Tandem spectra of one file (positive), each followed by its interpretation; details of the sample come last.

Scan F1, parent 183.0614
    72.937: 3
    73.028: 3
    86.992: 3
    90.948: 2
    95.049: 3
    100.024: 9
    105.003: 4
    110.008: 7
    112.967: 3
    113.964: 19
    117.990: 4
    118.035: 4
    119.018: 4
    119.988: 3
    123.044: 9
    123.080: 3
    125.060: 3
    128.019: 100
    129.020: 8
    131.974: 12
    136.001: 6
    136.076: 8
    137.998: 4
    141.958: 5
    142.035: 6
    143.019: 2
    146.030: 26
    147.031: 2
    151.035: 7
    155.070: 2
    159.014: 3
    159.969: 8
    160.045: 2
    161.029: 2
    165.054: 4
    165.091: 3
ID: No annotation. It comes off at 0.3 min.

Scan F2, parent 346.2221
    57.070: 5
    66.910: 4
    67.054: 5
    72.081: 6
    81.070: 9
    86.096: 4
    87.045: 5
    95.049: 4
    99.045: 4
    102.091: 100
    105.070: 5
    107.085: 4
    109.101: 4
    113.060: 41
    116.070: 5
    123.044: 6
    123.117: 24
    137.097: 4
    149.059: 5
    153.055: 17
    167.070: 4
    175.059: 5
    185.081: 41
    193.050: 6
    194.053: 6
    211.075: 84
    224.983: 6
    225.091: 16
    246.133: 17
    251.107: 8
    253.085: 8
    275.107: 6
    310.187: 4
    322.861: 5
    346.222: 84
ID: Tentative composition C17H32NO6+. Confidence 0.58. It comes off at 0.7 min.
Peak formulas, by exact mass: 57.070 C4H9+; 67.054 C5H7+; 72.081 C4H10N+; 81.070 C6H9+; 86.096 C5H12N+; 87.045 C4H7O2+; 95.049 C6H7O+; 102.091 C5H12NO+; 105.070 C8H9+; 109.101 C8H13+; 113.060 C6H9O2+; 116.070 C5H10NO2+; 123.044 C7H7O2+; 123.117 C9H15+; 137.097 C9H13O+; 149.059 C9H9O2+ (C8H23NO4 lost); 153.055 C8H9O3+ (C9H23NO3 lost); 185.081 C9H13O4+ (C8H19NO2 lost); 246.133 C11H20NO5+ (C6H12O lost); 346.222 precursor

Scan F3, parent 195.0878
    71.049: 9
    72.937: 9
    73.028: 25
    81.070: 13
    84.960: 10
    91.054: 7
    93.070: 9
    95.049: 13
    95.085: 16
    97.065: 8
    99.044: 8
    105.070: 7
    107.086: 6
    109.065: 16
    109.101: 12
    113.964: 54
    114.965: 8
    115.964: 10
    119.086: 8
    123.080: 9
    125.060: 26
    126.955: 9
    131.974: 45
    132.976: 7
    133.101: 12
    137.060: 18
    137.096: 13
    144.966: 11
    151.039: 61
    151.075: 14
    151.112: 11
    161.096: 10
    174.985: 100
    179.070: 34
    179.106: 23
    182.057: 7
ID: Small ions: 151.075 C9H11O2+, 137.096 C9H13O+, 125.060 C7H9O2+, 123.080 C8H11O+, 119.086 C9H11+, 105.070 C8H9+, 93.070 C7H9+, 91.054 C7H7+, 73.028 C3H5O2+, 71.049 C4H7O+. It comes off at 1.6 min.

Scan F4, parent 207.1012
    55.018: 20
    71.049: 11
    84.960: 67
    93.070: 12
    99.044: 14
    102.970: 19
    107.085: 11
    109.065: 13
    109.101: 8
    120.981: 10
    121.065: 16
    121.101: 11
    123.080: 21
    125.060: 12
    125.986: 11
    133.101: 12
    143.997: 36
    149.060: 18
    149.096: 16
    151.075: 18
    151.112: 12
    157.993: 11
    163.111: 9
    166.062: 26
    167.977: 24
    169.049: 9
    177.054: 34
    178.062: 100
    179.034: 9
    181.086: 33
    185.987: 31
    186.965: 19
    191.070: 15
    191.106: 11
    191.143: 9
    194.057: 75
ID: C12H15O3+; most likely C12H14O3 as [M+H]+. No structure assigned. Confidence 0.74. It comes off at 2.3 min.
Peak formulas, by exact mass: 55.018 C3H3O+ (C9H12O2 lost); 71.049 C4H7O+ (C8H8O2 lost); 93.070 C7H9+ (C5H6O3 lost); 99.044 C5H7O2+ (C7H8O lost); 107.085 C8H11+ (C4H4O3 lost); 109.065 C7H9O+ (C5H6O2 lost); 109.101 C8H13+ (C4H2O3 lost); 121.065 C8H9O+ (C4H6O2 lost); 123.080 C8H11O+ (C4H4O2 lost); 125.060 C7H9O2+ (C5H6O lost); 133.101 C10H13+ (C2H2O3 lost); 149.060 C9H9O2+ (C3H6O lost); 149.096 C10H13O+ (C2H2O2 lost); 151.075 C9H11O2+ (C3H4O lost); 151.112 C10H15O+ (C2O2 lost); 163.111 C11H15O+ (CO2 lost); 166.062 C9H10O3+•; 177.054 C10H9O3+ (C2H6 lost); 178.062 C10H10O3+•; 181.086 C10H13O3+ (C2H2 lost); 191.070 C11H11O3+ (CH4 lost)

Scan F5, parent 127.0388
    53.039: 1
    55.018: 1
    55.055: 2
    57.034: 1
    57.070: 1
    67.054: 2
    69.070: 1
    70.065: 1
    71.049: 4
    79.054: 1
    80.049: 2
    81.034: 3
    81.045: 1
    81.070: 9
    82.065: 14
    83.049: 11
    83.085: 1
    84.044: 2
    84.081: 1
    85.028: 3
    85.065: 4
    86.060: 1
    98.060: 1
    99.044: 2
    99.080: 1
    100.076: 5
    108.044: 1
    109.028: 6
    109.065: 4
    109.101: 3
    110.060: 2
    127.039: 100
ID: Composition C6H7O3+; not identified further. It comes off at 3.8 min.

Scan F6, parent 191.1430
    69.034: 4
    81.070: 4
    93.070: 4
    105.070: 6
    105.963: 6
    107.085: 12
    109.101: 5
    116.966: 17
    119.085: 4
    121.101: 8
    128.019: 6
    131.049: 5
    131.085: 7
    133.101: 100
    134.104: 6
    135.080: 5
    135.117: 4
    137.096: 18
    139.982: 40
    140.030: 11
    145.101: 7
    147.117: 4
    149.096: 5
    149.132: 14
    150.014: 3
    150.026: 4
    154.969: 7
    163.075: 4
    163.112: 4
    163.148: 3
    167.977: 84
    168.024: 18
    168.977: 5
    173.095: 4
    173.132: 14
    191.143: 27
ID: Composition C13H19O+; not identified further. It comes off at 4.0 min.

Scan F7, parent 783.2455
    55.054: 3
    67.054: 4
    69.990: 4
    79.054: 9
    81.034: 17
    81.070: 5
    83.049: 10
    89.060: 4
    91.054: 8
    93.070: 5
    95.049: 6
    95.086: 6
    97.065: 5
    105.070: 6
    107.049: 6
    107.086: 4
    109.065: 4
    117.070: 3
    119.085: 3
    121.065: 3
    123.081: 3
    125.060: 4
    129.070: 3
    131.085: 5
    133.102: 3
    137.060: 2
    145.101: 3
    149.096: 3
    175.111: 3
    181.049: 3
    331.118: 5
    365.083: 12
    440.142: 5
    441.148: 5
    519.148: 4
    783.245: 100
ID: C37H44NaO17+; most likely C37H44O17 as [M+Na]+. No structure assigned. This scan alone may not settle the call. Confidence 0.85. It comes off at 4.0 min.
Peak formulas, by exact mass: 55.054 C4H7+; 67.054 C5H7+; 79.054 C6H7+; 81.034 C5H5O+; 81.070 C6H9+; 83.049 C5H7O+; 89.060 C4H9O2+; 91.054 C7H7+; 93.070 C7H9+; 95.049 C6H7O+; 95.086 C7H11+; 97.065 C6H9O+; 105.070 C8H9+; 107.049 C7H7O+; 107.086 C8H11+; 109.065 C7H9O+; 117.070 C9H9+; 119.085 C9H11+; 121.065 C8H9O+; 123.081 C8H11O+; 125.060 C7H9O2+; 129.070 C10H9+; 131.085 C10H11+; 133.102 C10H13+; 137.060 C8H9O2+; 145.101 C11H13+; 149.096 C10H13O+; 175.111 C12H15O+; 181.049 C9H9O4+; 331.118 C18H19O6+; 365.083 C15H18NaO9+; 440.142 C22H25NaO8+•; 783.245 precursor
Possible structures for C37H44O17 [M+Na]+ (probability): COc1cc(C(=O)OCC2OC(Oc3c(OC)cc(C4OCC5C(c6cc(OC)c(O)c(OC)c6)OCC45)cc3OC)C(O)C(O)C2O)cc(OC)c1O (in silico): 15%; other: 85%

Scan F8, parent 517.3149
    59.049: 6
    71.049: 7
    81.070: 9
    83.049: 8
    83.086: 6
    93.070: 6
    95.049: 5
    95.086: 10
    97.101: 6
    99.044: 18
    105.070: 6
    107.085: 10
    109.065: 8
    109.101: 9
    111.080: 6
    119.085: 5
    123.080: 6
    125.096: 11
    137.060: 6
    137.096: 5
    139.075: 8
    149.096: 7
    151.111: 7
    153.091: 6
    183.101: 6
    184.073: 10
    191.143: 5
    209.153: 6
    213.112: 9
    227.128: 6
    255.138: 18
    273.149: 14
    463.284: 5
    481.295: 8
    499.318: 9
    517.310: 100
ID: Mass differences fit 2 H2O to 481.295, 3 H2O to 463.284. Formula candidates: C30H45O7+ (95% of fragment height). Top candidate: [M+H]+ of C30H44O7. If C30H45O7+: main product ions: 481.295 C30H41O5+, 463.284 C30H39O4+, 273.149 C17H21O3+, 255.138 C17H19O2+, 227.128 C12H19O4+, 213.112 C11H17O4+, 209.153 C13H21O2+, 191.143 C13H19O+, 183.101 C10H15O3+, 153.091 C9H13O2+, 151.111 C10H15O+, 149.096 C10H13O+, 139.075 C8H11O2+, 137.096 C9H13O+, 137.060 C8H9O2+, 123.080 C8H11O+, 119.085 C9H11+, 111.080 C7H11O+, 109.101 C8H13+, 109.065 C7H9O+, 107.085 C8H11+, 105.070 C8H9+, 99.044 C5H7O2+, 97.101 C7H13+, 95.086 C7H11+, 95.049 C6H7O+, 93.070 C7H9+, 83.086 C6H11+, 83.049 C5H7O+, 81.070 C6H9+, 71.049 C4H7O+, 59.049 C3H7O+. It comes off at 5.1 min.

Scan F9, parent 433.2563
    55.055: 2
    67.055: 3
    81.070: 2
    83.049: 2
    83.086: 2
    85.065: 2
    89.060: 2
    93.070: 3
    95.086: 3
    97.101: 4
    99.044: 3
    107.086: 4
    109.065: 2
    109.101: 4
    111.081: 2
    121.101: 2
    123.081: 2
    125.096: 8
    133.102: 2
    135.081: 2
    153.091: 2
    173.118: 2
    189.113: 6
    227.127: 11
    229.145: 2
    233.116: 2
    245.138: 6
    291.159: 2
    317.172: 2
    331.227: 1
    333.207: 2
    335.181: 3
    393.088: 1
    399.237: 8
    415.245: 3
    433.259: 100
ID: Mass differences fit H2O to 415.245. Small ions: 153.091 C9H13O2+, 135.081 C9H11O+, 133.102 C10H13+, 123.081 C8H11O+, 111.081 C7H11O+, 109.101 C8H13+, 109.065 C7H9O+, 107.086 C8H11+, 99.044 C5H7O2+, 97.101 C7H13+, 95.086 C7H11+, 93.070 C7H9+, 89.060 C4H9O2+, 85.065 C5H9O+, 83.086 C6H11+, 83.049 C5H7O+, 81.070 C6H9+, 67.055 C5H7+, 55.055 C4H7+. Commonly read as 89.060 (polyethylene glycol unit), though other structures fit. It comes off at 5.3 min.

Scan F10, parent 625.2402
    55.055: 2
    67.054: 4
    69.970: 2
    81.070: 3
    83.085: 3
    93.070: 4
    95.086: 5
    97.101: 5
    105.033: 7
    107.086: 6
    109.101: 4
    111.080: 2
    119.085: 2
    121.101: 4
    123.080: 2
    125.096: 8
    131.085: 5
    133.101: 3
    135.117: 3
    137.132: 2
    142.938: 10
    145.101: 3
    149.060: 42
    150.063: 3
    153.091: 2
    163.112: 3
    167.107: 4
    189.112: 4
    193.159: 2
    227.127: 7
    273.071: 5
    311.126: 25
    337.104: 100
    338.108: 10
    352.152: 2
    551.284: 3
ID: Small ions: 107.086 C8H11+, 95.086 C7H11+. Formula candidates: C35H38NaO9+ (91% of fragment height). It comes off at 6.0 min.

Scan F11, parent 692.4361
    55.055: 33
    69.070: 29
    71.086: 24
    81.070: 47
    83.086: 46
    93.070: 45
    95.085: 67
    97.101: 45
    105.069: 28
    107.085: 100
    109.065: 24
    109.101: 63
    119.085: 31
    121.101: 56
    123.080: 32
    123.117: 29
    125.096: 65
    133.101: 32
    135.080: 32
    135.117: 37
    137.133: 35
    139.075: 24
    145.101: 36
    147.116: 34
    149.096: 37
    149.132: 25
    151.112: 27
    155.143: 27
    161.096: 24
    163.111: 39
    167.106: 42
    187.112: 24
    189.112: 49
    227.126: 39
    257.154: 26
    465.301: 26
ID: Formula candidates: C38H62NO10+ (95% of fragment height). If C38H62NO10+: peaks explained: 257.154 C17H21O2+, 189.112 C9H17O4+, 187.112 C13H15O+, 167.106 C10H15O2+, 163.111 C11H15O+, 161.096 C11H13O+, 155.143 C10H19O+, 151.112 C10H15O+, 149.132 C11H17+, 149.096 C10H13O+, 147.116 C11H15+, 145.101 C11H13+, 139.075 C8H11O2+, 137.133 C10H17+, 135.117 C10H15+, 135.080 C9H11O+, 133.101 C10H13+, 123.117 C9H15+, 123.080 C8H11O+, 119.085 C9H11+, 109.101 C8H13+, 109.065 C7H9O+, 107.085 C8H11+, 105.069 C8H9+, 97.101 C7H13+, 95.085 C7H11+, 93.070 C7H9+, 83.086 C6H11+, 81.070 C6H9+, 71.086 C5H11+, 69.070 C5H9+, 55.055 C4H7+. It comes off at 6.4 min.

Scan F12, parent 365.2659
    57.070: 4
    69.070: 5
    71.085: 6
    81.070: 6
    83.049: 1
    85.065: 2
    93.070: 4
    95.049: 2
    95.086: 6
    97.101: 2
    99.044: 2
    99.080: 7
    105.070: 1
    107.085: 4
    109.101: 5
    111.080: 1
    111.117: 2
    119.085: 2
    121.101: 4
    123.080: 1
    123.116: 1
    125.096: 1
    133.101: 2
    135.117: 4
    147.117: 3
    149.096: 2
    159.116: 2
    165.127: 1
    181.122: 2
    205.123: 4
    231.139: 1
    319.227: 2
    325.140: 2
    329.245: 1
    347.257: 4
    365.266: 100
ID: Mass differences fit 2 H2O to 329.245. Small ions: 165.127 C11H17O+, 159.116 C12H15+, 149.096 C10H13O+, 147.117 C11H15+, 135.117 C10H15+, 133.101 C10H13+, 123.116 C9H15+, 123.080 C8H11O+, 119.085 C9H11+, 111.117 C8H15+, 111.080 C7H11O+, 109.101 C8H13+, 107.085 C8H11+, 105.070 C8H9+, 99.080 C6H11O+, 99.044 C5H7O2+, 97.101 C7H13+, 95.086 C7H11+, 95.049 C6H7O+, 93.070 C7H9+, 85.065 C5H9O+, 83.049 C5H7O+, 81.070 C6H9+, 71.085 C5H11+, 69.070 C5H9+, 57.070 C4H9+. Formula candidates: C20H38NaO4+ (83% of fragment height). It comes off at 6.4 min.

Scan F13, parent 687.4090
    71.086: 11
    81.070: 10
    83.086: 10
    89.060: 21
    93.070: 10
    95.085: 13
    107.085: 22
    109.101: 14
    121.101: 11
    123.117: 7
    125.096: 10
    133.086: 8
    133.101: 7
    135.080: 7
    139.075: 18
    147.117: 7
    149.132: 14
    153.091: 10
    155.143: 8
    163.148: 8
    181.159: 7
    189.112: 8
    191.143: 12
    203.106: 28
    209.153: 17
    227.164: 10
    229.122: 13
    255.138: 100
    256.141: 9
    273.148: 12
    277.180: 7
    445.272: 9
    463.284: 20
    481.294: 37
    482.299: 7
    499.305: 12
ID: Formula candidates: C39H59O10+ (100% of fragment height). Top candidate: [M+H]+ of C39H58O10. If C39H59O10+: fragments: 499.305 C30H43O6+, 481.294 C30H41O5+, 463.284 C30H39O4+, 277.180 C17H25O3+, 273.148 C17H21O3+, 255.138 C17H19O2+, 229.122 C15H17O2+, 227.164 C13H23O3+, 209.153 C13H21O2+, 203.106 C13H15O2+, 191.143 C13H19O+, 189.112 C9H17O4+, 181.159 C12H21O+, 163.148 C12H19+, 155.143 C10H19O+, 153.091 C9H13O2+, 149.132 C11H17+, 147.117 C11H15+, 139.075 C8H11O2+, 135.080 C9H11O+, 133.101 C10H13+, 123.117 C9H15+, 109.101 C8H13+, 107.085 C8H11+, 95.085 C7H11+, 93.070 C7H9+, 83.086 C6H11+, 81.070 C6H9+, 71.086 C5H11+. It comes off at 6.5 min.

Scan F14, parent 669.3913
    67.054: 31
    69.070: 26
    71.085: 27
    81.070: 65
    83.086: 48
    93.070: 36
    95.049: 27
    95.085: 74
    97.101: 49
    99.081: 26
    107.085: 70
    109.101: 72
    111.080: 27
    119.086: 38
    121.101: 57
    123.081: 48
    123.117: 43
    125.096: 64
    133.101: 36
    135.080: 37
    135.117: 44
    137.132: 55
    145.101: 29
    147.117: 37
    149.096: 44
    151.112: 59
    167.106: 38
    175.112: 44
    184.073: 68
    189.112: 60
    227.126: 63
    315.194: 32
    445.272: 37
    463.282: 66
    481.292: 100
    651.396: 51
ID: Small ions: 151.112 C10H15O+, 149.096 C10H13O+, 147.117 C11H15+, 145.101 C11H13+, 137.132 C10H17+, 135.117 C10H15+, 135.080 C9H11O+, 133.101 C10H13+, 123.117 C9H15+, 123.081 C8H11O+, 119.086 C9H11+, 111.080 C7H11O+, 109.101 C8H13+, 107.085 C8H11+, 99.081 C6H11O+, 97.101 C7H13+, 95.085 C7H11+, 95.049 C6H7O+, 93.070 C7H9+, 83.086 C6H11+, 81.070 C6H9+, 71.085 C5H11+, 69.070 C5H9+, 67.054 C5H7+. It comes off at 6.6 min.

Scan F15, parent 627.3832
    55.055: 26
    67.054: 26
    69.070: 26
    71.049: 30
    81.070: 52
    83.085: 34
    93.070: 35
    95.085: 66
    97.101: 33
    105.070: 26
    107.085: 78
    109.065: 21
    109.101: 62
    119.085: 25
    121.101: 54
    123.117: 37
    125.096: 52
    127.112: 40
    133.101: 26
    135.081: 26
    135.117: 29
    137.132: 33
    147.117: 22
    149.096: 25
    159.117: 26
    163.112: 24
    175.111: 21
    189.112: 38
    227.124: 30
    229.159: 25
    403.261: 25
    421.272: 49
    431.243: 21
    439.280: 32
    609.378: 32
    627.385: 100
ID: Small ions: 163.112 C11H15O+, 159.117 C12H15+, 149.096 C10H13O+, 147.117 C11H15+, 137.132 C10H17+, 135.117 C10H15+, 135.081 C9H11O+, 133.101 C10H13+, 127.112 C8H15O+, 123.117 C9H15+, 119.085 C9H11+, 109.101 C8H13+, 109.065 C7H9O+, 107.085 C8H11+, 105.070 C8H9+, 97.101 C7H13+, 95.085 C7H11+, 93.070 C7H9+, 83.085 C6H11+, 81.070 C6H9+, 71.049 C4H7O+, 69.070 C5H9+, 67.054 C5H7+, 55.055 C4H7+. Formula candidates: C32H55N2O10+ (90% of fragment height). It comes off at 6.6 min.

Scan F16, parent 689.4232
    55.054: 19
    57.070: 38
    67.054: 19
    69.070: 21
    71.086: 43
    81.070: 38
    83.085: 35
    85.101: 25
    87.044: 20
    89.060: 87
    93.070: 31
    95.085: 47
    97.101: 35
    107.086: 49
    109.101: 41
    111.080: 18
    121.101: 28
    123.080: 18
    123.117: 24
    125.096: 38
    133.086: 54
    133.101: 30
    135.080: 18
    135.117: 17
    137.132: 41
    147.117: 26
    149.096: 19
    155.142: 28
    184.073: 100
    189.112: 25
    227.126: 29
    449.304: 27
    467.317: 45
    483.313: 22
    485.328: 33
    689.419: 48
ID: Small ions: 149.096 C10H13O+, 147.117 C11H15+, 137.132 C10H17+, 135.117 C10H15+, 135.080 C9H11O+, 133.101 C10H13+, 133.086 C6H13O3+, 123.117 C9H15+, 123.080 C8H11O+, 111.080 C7H11O+, 109.101 C8H13+, 107.086 C8H11+, 97.101 C7H13+, 95.085 C7H11+, 93.070 C7H9+, 89.060 C4H9O2+, 87.044 C4H7O2+, 85.101 C6H13+, 83.085 C6H11+, 81.070 C6H9+, 71.086 C5H11+, 69.070 C5H9+, 67.054 C5H7+, 57.070 C4H9+, 55.054 C4H7+. Commonly read as 133.086 (polyethylene glycol unit), 89.060 (polyethylene glycol unit), though other structures fit. It comes off at 6.8 min.

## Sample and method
Source given for the study: built environment
MS platform: Q Exactive
Setting: research building
Method: C18 positive ESI Q Exactive Plus
Extract: 50% ethanol
Surface location: water_fountain
Material: metal surface swab
Project: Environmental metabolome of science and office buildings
